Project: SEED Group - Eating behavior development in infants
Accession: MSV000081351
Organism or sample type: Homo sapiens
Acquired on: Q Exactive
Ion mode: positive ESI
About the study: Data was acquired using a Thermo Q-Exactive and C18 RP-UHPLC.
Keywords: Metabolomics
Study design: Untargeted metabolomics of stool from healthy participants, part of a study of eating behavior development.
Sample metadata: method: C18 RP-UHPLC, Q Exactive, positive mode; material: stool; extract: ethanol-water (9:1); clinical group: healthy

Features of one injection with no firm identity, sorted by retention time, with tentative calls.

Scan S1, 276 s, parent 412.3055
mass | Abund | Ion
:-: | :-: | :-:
59.050 | 1033 | C3H7O+
67.055 | 1306 | C5H7+
81.070 | 2240 | C6H9+
93.070 | 1672 | C7H9+
95.085 | 2529 | C7H11+
105.070 | 1224 | C8H9+
107.085 | 1704 | C8H11+
109.101 | 1653 | C8H13+
119.086 | 1684 | C9H11+
121.101 | 1302 | C9H13+
123.117 | 973 | C9H15+
131.085 | 1136 | C10H11+
133.101 | 1412 | 
145.101 | 1466 | C11H13+
147.117 | 1061 | C11H15+
157.101 | 1049 | C12H13+
159.117 | 1610 | C12H15+
171.117 | 965 | C13H15+
173.132 | 1366 | C13H17+
185.132 | 1003 | C14H17+
199.149 | 989 | C15H19+
213.163 | 1145 | C16H21+
253.194 | 1367 | 
281.226 | 1013 | C21H29+
323.237 | 1194 | C23H31O+ (loss of H11NO4)
341.248 | 9999 | C23H33O2+ (loss of H9NO3)
359.259 | 3842 | C23H35O3+ (loss of 2 H2O + NH3)
393.279 | 938 | 
Assignment: Likely Norcholic acid, CC(CC(=O)O)C1CCC2C3C(O)CC4CC(O)CCC4(C)C3CC(O)C12C or a close isomer (C23H38O5, [M+NH4]+).
Structure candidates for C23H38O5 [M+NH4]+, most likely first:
  Norcholic acid, CC(CC(=O)O)C1CCC2C3C(O)CC4CC(O)CCC4(C)C3CC(O)C12C, p=0.14
  CC(CCC(=O)O)C1CCC2C1C(O)CC1C2C(O)CC2CC(O)CCC21C, p=0.06
  Noravicholic acid, CC(CC(=O)O)C1C(O)CC2C3C(O)CC4CC(O)CCC4(C)C3CCC21C, p=0.04
  CC(CCC(=O)O)C1CCC2C3C(O)CC4CC(O)CCC4C3CC(O)C12C, p=0.04
  CC12CCC(O)CC1CC(O)C1C2CC(O)C2(C)C(CCCC(=O)O)CCC12, p=0.04
  something else, p=0.68

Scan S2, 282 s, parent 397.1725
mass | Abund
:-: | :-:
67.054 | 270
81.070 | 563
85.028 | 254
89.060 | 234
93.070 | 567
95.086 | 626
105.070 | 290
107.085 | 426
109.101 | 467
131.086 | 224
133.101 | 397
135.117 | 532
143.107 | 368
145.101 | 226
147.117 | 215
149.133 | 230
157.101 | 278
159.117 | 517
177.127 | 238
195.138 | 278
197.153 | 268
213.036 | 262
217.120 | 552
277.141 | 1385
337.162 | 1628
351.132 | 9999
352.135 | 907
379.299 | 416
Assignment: Neutral losses: C2H6O to 351.132. Small ions: 159.117 C12H15+, 135.117 C10H15+, 95.086 C7H11+, 93.070 C7H9+, 81.070 C6H9+.

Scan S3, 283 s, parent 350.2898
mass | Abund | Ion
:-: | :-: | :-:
57.034 | 161 | C3H5O+
57.070 | 151 | 
58.066 | 343 | C3H8N+
60.081 | 142 | 
72.081 | 149 | 
81.070 | 120 | 
85.028 | 1339 | C4H5O2+
86.060 | 232 | C4H8NO+
87.044 | 166 | C4H7O2+
89.060 | 431 | 
93.070 | 173 | C7H9+
95.085 | 115 | 
100.076 | 159 | 
118.086 | 215 | C5H12NO2+
130.086 | 131 | 
132.102 | 1070 | C6H14NO2+
135.117 | 154 | 
148.097 | 143 | 
161.133 | 467 | C12H17+
206.139 | 138 | 
210.134 | 226 | C8H20NO5+
214.216 | 240 | C13H28NO+
258.242 | 4013 | C15H32NO2+ (loss of C3H8O3)
259.246 | 332 | 
291.158 | 142 | 
332.280 | 151 | 
342.264 | 484 | 
350.290 | 9999 | precursor
Assignment: Likely formula C18H40NO5 ([M]+, ion C18H40NO5+).
Structure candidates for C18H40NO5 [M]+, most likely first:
  CCCCCCCCCC[N+](CCO)(CC(O)CO)CC(O)CO (in silico), p=0.18
  something else, p=0.82

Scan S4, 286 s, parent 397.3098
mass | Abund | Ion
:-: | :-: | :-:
69.070 | 2774 | C5H9+
79.054 | 2689 | C6H7+
81.070 | 5018 | C6H9+
91.054 | 2743 | C7H7+
93.070 | 3628 | C7H9+
95.086 | 3951 | C7H11+
105.070 | 2957 | C8H9+
107.086 | 3966 | C8H11+
109.101 | 5254 | C8H13+
117.070 | 2968 | C9H9+
119.086 | 2940 | C9H11+
121.101 | 3587 | C9H13+
127.112 | 3445 | C8H15O+
129.070 | 2332 | C10H9+
131.086 | 3724 | C10H11+
133.101 | 2787 | 
143.085 | 3892 | C11H11+
145.101 | 2945 | C11H13+
157.101 | 3069 | C12H13+
159.117 | 3175 | C12H15+
169.101 | 3035 | C13H13+
171.117 | 2463 | C13H15+
211.148 | 2762 | C16H19+
277.141 | 3802 | 
337.162 | 5701 | 
351.132 | 4202 | 
379.299 | 5369 | C27H39O+ (loss of H2O)
397.311 | 9999 | precursor
Assignment: The ion is C27H41O2+.

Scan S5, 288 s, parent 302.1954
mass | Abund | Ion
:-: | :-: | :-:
56.965 | 1272 | 
57.070 | 997 | C4H9+
67.055 | 971 | C5H7+
71.086 | 1204 | C5H11+
79.054 | 743 | C6H7+
81.070 | 1996 | C6H9+
84.044 | 3791 | C4H6NO+
85.101 | 743 | C6H13+
91.054 | 618 | C7H7+
93.070 | 1599 | C7H9+
95.085 | 2153 | C7H11+
102.055 | 3230 | C4H8NO2+
105.070 | 779 | C8H9+
107.085 | 854 | C8H11+
109.101 | 695 | C8H13+
117.070 | 612 | C9H9+
119.086 | 595 | C9H11+
121.101 | 1192 | C9H13+
130.050 | 9999 | C5H8NO3+
148.060 | 9325 | C5H10NO4+
165.127 | 611 | C11H17O+
212.132 | 955 | 
221.137 | 1761 | C10H21O5+ (loss of C5H7N)
230.143 | 2937 | 
239.148 | 2746 | 
252.137 | 1899 | 
261.142 | 3164 | 
270.148 | 2018 | 
Assignment: [M+H]+ of C15H27NO5; best candidate, uncertain: Glu-C10:0, CCCCCCCCCC(=O)NC(CCC(=O)O)C(=O)O. Likely class: Carboxylic acids and derivatives.
Structure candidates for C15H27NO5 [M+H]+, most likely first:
  Glu-C10:0, CCCCCCCCCC(=O)NC(CCC(=O)O)C(=O)O, p=0.69
  something else, p=0.31

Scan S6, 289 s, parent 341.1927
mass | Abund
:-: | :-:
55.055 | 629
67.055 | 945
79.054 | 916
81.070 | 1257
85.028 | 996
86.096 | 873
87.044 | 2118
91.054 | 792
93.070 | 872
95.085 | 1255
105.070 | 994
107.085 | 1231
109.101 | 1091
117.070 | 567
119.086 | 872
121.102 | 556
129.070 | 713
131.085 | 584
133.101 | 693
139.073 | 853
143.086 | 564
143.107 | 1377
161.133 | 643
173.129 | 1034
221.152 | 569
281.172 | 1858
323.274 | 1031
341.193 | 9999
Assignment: Neutral losses: C2H4O2 to 281.172. Small ions: 161.133 C12H17+, 143.107 C8H15O2+, 143.086 C11H11+, 131.085 C10H11+, 129.070 C10H9+, 121.102 C9H13+, 119.086 C9H11+, 117.070 C9H9+, 109.101 C8H13+, 107.085 C8H11+, 105.070 C8H9+, 95.085 C7H11+, 93.070 C7H9+, 91.054 C7H7+, 87.044 C4H7O2+, 86.096 C5H12N+, 85.028 C4H5O2+, 81.070 C6H9+, 79.054 C6H7+, 67.055 C5H7+, 55.055 C4H7+. Commonly read as 91.054 (benzyl or tropylium), 86.096 (leucine or isoleucine immonium), though other structures fit.

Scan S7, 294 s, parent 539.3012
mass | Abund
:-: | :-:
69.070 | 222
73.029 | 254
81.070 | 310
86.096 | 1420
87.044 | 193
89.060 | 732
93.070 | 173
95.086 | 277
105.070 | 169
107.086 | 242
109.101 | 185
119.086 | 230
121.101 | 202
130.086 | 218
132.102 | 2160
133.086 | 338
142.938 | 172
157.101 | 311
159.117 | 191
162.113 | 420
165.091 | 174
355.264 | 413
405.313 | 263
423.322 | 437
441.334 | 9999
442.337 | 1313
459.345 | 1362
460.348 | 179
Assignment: Neutral losses: SO3 to 459.345. Small ions: 132.102 C6H14NO2+, 89.060 C4H9O2+, 86.096 C5H12N+.

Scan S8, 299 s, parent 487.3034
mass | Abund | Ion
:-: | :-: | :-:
67.055 | 387 | C5H7+
69.070 | 452 | C5H9+
73.029 | 1140 | C3H5O2+
81.070 | 1352 | C6H9+
85.029 | 823 | C4H5O2+
87.044 | 980 | C4H7O2+
89.060 | 5009 | 
91.054 | 698 | C7H7+
93.070 | 1011 | C7H9+
95.086 | 1273 | C7H11+
105.070 | 461 | C8H9+
107.086 | 1116 | C8H11+
109.101 | 890 | C8H13+
119.086 | 415 | C9H11+
121.101 | 1003 | C9H13+
131.086 | 781 | C10H11+
133.086 | 2293 | 
134.027 | 410 | 
135.117 | 875 | C10H15+
145.102 | 1221 | C11H13+
159.117 | 386 | C12H15+
171.139 | 1250 | C10H19O2+
177.113 | 897 | 
187.149 | 1245 | C14H19+
447.245 | 457 | 
447.346 | 390 | 
469.295 | 928 | 
487.306 | 9999 | precursor
Assignment: Likely formula C27H44O6 ([M+Na]+, ion C27H44NaO6+).

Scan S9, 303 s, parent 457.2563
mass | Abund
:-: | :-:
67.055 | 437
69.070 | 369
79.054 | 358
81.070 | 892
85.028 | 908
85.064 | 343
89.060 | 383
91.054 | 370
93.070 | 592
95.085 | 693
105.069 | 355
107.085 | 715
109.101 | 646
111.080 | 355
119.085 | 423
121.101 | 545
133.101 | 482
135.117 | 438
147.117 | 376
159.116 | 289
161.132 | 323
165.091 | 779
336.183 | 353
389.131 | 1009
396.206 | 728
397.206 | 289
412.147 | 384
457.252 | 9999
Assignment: Small ions: 159.116 C12H15+, 147.117 C11H15+, 135.117 C10H15+, 121.101 C9H13+, 119.085 C9H11+, 109.101 C8H13+, 107.085 C8H11+, 105.069 C8H9+, 95.085 C7H11+, 93.070 C7H9+, 91.054 C7H7+, 89.060 C4H9O2+, 85.028 C4H5O2+, 81.070 C6H9+, 79.054 C6H7+, 69.070 C5H9+, 67.055 C5H7+. Commonly read as 91.054 (benzyl or tropylium), 89.060 (polyethylene glycol unit), though other structures fit.

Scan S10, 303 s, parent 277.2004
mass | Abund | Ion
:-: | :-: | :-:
55.055 | 171 | 
56.965 | 554 | 
57.070 | 700 | C4H9+
67.054 | 358 | 
69.070 | 286 | 
79.054 | 133 | 
81.070 | 522 | C6H9+
83.086 | 154 | 
89.060 | 138 | 
93.070 | 155 | 
95.086 | 512 | C7H11+
98.975 | 346 | 
105.070 | 198 | 
107.085 | 194 | 
109.101 | 420 | C8H13+
116.986 | 293 | 
121.101 | 153 | 
133.017 | 147 | 
135.117 | 161 | 
171.138 | 9999 | C10H19O2+
172.141 | 449 | 
190.986 | 161 | 
219.140 | 235 | 
224.125 | 143 | 
228.145 | 562 | 
235.170 | 258 | 
237.151 | 1084 | 
246.156 | 1251 | 
Assignment: Tentatively 2-[2-(2-hydroxyethoxy)ethoxy]ethyl octanoate, CCCCCCCC(=O)OCCOCCOCCO or a related isomer (C14H28O5, [M+H]+).
Structure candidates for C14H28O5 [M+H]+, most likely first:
  2-[2-(2-hydroxyethoxy)ethoxy]ethyl octanoate, CCCCCCCC(=O)OCCOCCOCCO, p=0.41
  something else, p=0.59

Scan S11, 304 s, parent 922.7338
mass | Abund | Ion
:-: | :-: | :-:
79.054 | 490 | C6H7+
81.034 | 736 | C5H5O+
81.070 | 613 | C6H9+
93.070 | 377 | 
95.086 | 456 | C7H11+
105.070 | 364 | 
107.086 | 419 | C8H11+
109.101 | 1048 | C8H13+
127.112 | 396 | 
131.086 | 340 | 
145.101 | 640 | C11H13+
159.117 | 554 | C12H15+
161.132 | 333 | 
173.132 | 338 | 
213.164 | 503 | C16H21+
227.179 | 406 | C17H23+
253.195 | 796 | C19H25+
255.210 | 725 | C19H27+
281.226 | 446 | C21H29+
363.305 | 1202 | C27H39+
381.315 | 9999 | C27H41O+
382.319 | 1005 | 
399.326 | 6933 | C27H43O2+
400.329 | 673 | 
417.336 | 5004 | C27H45O3+
418.340 | 514 | 
435.347 | 380 | 
470.384 | 2053 | C27H52NO5+
Assignment: Likely 5beta-cholestane-3alpha,7alpha,12alpha,24,26-pentol, CC(CO)C(O)CCC(C)C1CCC2C3C(O)CC4CC(O)CCC4(C)C3CC(O)C12C or a close isomer (C27H48O5, [2M+NH4]+). This ion alone may not settle the call.

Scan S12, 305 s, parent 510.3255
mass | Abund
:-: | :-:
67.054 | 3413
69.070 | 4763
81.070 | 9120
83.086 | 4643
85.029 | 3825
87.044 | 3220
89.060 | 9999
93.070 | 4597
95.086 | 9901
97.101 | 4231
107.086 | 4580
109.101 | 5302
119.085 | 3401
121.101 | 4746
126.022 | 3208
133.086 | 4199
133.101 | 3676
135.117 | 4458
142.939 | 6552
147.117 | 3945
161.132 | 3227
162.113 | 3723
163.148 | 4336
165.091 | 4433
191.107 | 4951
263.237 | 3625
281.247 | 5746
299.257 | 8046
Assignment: Small ions: 163.148 C12H19+, 162.113 C7H16NO3+, 161.132 C12H17+, 147.117 C11H15+, 135.117 C10H15+, 121.101 C9H13+, 119.085 C9H11+, 109.101 C8H13+, 107.086 C8H11+, 97.101 C7H13+, 95.086 C7H11+, 93.070 C7H9+, 89.060 C4H9O2+, 87.044 C4H7O2+, 85.029 C4H5O2+, 83.086 C6H11+, 81.070 C6H9+, 69.070 C5H9+, 67.054 C5H7+. Commonly read as 89.060 (polyethylene glycol unit), though other structures fit. Tentative formulas, best first: C24H48NO10+ 0.18.

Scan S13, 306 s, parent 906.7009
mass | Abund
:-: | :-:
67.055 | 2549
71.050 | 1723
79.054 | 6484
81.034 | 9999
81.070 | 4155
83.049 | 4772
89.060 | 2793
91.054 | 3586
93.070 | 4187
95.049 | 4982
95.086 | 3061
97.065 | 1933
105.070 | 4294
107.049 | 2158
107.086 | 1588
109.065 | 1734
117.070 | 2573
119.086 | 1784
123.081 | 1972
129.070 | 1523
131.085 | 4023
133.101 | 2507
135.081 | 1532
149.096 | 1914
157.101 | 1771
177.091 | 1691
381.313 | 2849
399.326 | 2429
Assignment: Small ions: 157.101 C12H13+, 149.096 C10H13O+, 135.081 C9H11O+, 131.085 C10H11+, 129.070 C10H9+, 123.081 C8H11O+, 119.086 C9H11+, 117.070 C9H9+, 109.065 C7H9O+, 107.086 C8H11+, 107.049 C7H7O+, 105.070 C8H9+, 97.065 C6H9O+, 95.086 C7H11+, 95.049 C6H7O+, 93.070 C7H9+, 91.054 C7H7+, 89.060 C4H9O2+, 83.049 C5H7O+, 81.070 C6H9+, 81.034 C5H5O+, 79.054 C6H7+, 71.050 C4H7O+, 67.055 C5H7+. Commonly read as 91.054 (benzyl or tropylium), 89.060 (polyethylene glycol unit), though other structures fit.

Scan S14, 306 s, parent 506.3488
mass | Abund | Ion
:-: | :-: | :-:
57.034 | 1075 | C3H5O+
60.081 | 4006 | C3H10N+
67.055 | 1571 | C5H7+
71.049 | 1063 | C4H7O+
79.054 | 2284 | C6H7+
81.070 | 2118 | C6H9+
85.029 | 9999 | C4H5O2+
89.060 | 1002 | 
91.054 | 2402 | C7H7+
93.070 | 2544 | C7H9+
95.086 | 1902 | C7H11+
105.070 | 2281 | C8H9+
107.086 | 1525 | C8H11+
109.101 | 869 | C8H13+
117.070 | 1142 | C9H9+
119.086 | 2154 | C9H11+
121.101 | 959 | C9H13+
131.085 | 1926 | C10H11+
133.101 | 1522 | 
144.102 | 1186 | C7H14NO2+
145.101 | 1471 | C11H13+
147.117 | 912 | C11H15+
157.101 | 950 | C12H13+
159.117 | 1233 | C12H15+
171.117 | 876 | C13H15+
173.133 | 900 | C13H17+
452.314 | 860 | C29H42NO3+ (loss of 3 H2O)
506.347 | 9706 | precursor
Assignment: A weak lead: CAR 22:5;O2, C29H47NO6, [M+H]+.

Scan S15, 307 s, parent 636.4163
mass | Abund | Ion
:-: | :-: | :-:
73.029 | 374 | 
81.070 | 450 | C6H9+
84.044 | 2296 | 
87.044 | 496 | C4H7O2+
89.060 | 1170 | C4H9O2+
93.070 | 263 | 
95.085 | 454 | C7H11+
109.101 | 316 | 
121.101 | 265 | 
126.055 | 8671 | 
127.059 | 318 | 
133.086 | 682 | 
133.101 | 437 | 
138.055 | 5546 | 
144.066 | 983 | 
145.102 | 385 | 
147.117 | 273 | 
159.117 | 340 | 
161.133 | 281 | 
165.091 | 1247 | C10H13O2+
168.066 | 2199 | C8H10NO3+
186.076 | 2199 | C8H12NO4+
199.021 | 304 | 
204.087 | 9999 | C8H14NO5+
205.090 | 428 | 
397.310 | 381 | 
459.345 | 1703 | 
460.348 | 912 | 
Assignment: Tentative composition C28H62NO14+. The call may need more than this one scan.

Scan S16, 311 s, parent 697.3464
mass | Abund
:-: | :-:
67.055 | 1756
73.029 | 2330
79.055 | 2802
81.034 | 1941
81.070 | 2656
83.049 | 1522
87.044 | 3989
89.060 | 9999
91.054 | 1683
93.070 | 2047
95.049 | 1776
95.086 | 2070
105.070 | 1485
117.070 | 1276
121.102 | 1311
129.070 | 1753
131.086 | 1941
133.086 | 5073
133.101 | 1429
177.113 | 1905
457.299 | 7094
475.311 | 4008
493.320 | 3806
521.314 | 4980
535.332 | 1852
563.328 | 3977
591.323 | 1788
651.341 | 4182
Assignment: Neutral losses: CH2O2 to 651.341, C6H8O6 to 521.314. Small ions: 131.086 C10H11+, 129.070 C10H9+, 121.102 C9H13+, 117.070 C9H9+, 105.070 C8H9+, 95.086 C7H11+, 95.049 C6H7O+, 93.070 C7H9+, 91.054 C7H7+, 89.060 C4H9O2+, 87.044 C4H7O2+, 83.049 C5H7O+, 81.070 C6H9+, 81.034 C5H5O+, 79.055 C6H7+, 73.029 C3H5O2+, 67.055 C5H7+. Commonly read as 91.054 (benzyl or tropylium), 89.060 (polyethylene glycol unit), though other structures fit.

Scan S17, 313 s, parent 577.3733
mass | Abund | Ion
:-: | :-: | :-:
81.070 | 2717 | C6H9+
89.060 | 1539 | 
93.070 | 1236 | C7H9+
95.086 | 3003 | C7H11+
107.086 | 1933 | C8H11+
109.101 | 4216 | C8H13+
119.086 | 1340 | C9H11+
121.101 | 2357 | C9H13+
123.117 | 1214 | C9H15+
127.112 | 4665 | C8H15O+
133.101 | 1822 | 
135.117 | 2392 | C10H15+
141.018 | 6308 | C6H5O4+
147.117 | 2273 | C11H15+
149.132 | 2142 | C11H17+
159.117 | 1460 | C12H15+
161.132 | 2614 | C12H17+
163.148 | 1961 | C12H19+
175.148 | 2103 | C13H19+
187.148 | 1357 | C14H19+
189.164 | 2402 | C14H21+
201.164 | 3730 | C15H21+
203.179 | 2649 | C15H23+
215.180 | 3791 | C16H23+
255.211 | 1866 | C19H27+
365.320 | 6240 | C27H41+
383.331 | 9999 | C27H43O+
384.334 | 1258 | 
Assignment: Tentative composition C33H53O8+.

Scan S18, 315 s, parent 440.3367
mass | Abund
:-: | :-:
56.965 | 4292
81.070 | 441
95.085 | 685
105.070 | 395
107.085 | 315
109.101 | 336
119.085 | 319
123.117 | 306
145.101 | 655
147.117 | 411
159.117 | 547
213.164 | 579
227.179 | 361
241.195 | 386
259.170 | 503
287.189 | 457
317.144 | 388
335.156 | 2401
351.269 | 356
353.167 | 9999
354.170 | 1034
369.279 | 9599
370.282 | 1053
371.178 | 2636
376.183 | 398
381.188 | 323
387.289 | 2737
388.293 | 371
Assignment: The ion is C25H46NO5+. Some main peaks are unassigned, so the spectrum may be mixed.

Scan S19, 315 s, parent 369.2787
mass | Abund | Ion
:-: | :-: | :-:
67.055 | 876 | C5H7+
69.070 | 1297 | C5H9+
81.070 | 1832 | C6H9+
91.054 | 659 | C7H7+
93.070 | 1359 | C7H9+
95.086 | 2145 | C7H11+
105.070 | 1368 | C8H9+
107.086 | 1864 | C8H11+
109.101 | 1512 | C8H13+
119.086 | 1553 | C9H11+
121.101 | 1098 | C9H13+
131.086 | 869 | C10H11+
133.101 | 1438 | 
135.117 | 1114 | C10H15+
145.101 | 1810 | C11H13+
147.117 | 2191 | C11H15+
159.117 | 1710 | C12H15+
161.133 | 1219 | C12H17+
173.132 | 725 | C13H17+
199.148 | 621 | C15H19+
213.164 | 1487 | C16H21+
227.179 | 1008 | C17H23+
241.195 | 702 | C18H25+
255.210 | 618 | C19H27+
259.169 | 601 | C17H23O2+
261.185 | 673 | C17H25O2+
309.203 | 944 | 
369.279 | 9999 | precursor
Assignment: Tentative composition C25H37O2+. The call may need more than this one scan.
